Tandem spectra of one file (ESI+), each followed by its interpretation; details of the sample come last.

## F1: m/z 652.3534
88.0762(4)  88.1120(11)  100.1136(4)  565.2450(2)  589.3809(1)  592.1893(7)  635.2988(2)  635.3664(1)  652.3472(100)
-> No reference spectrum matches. No formula scored well. Low-mass fragments fit 88.1120 C5H14N+, 88.0762 C4H10NO+. It comes off at 3.4 min.

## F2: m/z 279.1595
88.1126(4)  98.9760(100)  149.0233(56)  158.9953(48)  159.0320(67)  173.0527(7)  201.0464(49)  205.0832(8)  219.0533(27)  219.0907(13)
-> Likely calcium adduct ion: CaC10H27N2O4+. It comes off at 3.8 min.

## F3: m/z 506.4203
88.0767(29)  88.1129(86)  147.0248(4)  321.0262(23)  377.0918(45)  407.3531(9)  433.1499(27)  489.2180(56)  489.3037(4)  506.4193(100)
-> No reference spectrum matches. No formula scored well. Low-mass fragments fit 88.1129 C5H14N+, 88.0767 C4H10NO+. It comes off at 4.6 min.

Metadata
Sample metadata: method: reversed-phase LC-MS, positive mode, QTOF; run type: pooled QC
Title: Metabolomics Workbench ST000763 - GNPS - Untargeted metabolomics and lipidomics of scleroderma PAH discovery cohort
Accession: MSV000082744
